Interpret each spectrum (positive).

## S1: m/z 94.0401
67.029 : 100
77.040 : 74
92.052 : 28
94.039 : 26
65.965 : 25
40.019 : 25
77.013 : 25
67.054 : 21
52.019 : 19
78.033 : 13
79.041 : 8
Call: C4H4N3+; most likely C4H3N3 as [M+H]+. No structure assigned.
Fragment ions: m/z 94.039 C4H4N3+ (precursor) | m/z 77.013 C4HN2+ (NH3 lost) | m/z 67.029 C3H3N2+ (HCN lost) | m/z 52.019 C3H2N+ (CH2N2 lost) | m/z 40.019 C2H2N+ (C2H2N2 lost)
Structure candidates for C4H3N3 [M+H]+, most likely first: 2-(aminomethylidene)propanedinitrile, N#CC(C#N)=CN, p=0.08 | 1H-imidazole-5-carbonitrile, N#Cc1cnc[nH]1, p=0.06 | something else, p=0.86

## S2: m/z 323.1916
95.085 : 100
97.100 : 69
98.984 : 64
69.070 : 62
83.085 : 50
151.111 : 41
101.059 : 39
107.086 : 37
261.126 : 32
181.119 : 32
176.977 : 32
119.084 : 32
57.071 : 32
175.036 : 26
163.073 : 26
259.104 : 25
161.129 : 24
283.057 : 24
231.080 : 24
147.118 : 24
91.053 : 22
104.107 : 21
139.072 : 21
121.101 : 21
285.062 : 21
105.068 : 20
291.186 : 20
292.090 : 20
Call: Small ions: 121.101 C9H13+, 107.086 C8H11+, 104.107 C5H14NO+, 97.100 C7H13+, 95.085 C7H11+, 83.085 C6H11+, 69.070 C5H9+, 57.071 C4H9+. Possible markers: 104.107 (choline). No formula scored well. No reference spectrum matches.

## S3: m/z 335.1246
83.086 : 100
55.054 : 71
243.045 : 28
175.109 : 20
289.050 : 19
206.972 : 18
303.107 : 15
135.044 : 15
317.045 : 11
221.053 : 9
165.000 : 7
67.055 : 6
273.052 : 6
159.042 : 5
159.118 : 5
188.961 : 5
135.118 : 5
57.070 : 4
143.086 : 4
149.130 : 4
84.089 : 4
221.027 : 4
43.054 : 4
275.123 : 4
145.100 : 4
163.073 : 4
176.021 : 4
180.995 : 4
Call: Small ions: 83.086 C6H11+, 67.055 C5H7+, 55.054 C4H7+. No formula scored well. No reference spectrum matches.

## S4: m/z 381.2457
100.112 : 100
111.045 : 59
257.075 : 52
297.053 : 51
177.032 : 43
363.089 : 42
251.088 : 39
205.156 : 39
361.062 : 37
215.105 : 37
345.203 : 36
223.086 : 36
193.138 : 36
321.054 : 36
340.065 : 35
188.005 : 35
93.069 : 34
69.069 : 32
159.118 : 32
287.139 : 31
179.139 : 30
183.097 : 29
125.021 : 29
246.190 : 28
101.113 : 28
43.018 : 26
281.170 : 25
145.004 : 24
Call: Small ions: 111.045 C6H7O2+, 100.112 C6H14N+, 93.069 C7H9+, 69.069 C5H9+, 43.018 C2H3O+. No formula scored well. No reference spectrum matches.

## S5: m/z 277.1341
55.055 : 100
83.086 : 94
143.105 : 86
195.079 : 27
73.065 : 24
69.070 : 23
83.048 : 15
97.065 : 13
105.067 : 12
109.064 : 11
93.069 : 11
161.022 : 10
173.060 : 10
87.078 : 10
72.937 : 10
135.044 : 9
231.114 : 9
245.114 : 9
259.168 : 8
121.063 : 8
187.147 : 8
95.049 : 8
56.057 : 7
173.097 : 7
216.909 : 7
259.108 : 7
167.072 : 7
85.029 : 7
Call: Small ions: 93.069 C7H9+, 85.029 C4H5O2+, 83.086 C6H11+, 73.065 C4H9O+, 69.070 C5H9+, 55.055 C4H7+. No formula scored well. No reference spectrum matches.

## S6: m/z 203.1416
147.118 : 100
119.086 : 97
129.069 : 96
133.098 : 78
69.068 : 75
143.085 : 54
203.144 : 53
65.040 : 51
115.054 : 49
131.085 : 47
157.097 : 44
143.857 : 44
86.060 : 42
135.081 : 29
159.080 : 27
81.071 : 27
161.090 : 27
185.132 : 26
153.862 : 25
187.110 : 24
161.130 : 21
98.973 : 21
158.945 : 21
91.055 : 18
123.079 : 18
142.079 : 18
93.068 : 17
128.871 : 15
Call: Best ion formula, uncertain: C14H19O+. The call may need more than this one scan.

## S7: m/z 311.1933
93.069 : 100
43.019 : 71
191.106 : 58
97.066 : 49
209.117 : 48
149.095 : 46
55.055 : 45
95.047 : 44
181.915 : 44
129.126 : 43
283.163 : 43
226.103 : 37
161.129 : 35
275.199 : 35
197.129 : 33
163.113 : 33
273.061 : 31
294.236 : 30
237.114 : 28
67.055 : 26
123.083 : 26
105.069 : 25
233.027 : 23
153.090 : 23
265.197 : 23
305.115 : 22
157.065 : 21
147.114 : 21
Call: Losses from the precursor: C2H4 to 283.163. Small ions: 97.066 C6H9O+, 67.055 C5H7+, 55.055 C4H7+. No formula scored well. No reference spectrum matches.

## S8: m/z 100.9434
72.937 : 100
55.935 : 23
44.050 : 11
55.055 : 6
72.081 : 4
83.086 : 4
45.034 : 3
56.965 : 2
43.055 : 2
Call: No formula scored well. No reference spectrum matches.

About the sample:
Sample origin: Homo sapiens
Acquired on: 6545 Q-TOF LC/MS
Data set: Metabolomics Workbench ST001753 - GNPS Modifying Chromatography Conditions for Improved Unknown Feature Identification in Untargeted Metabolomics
Keywords: GNPS
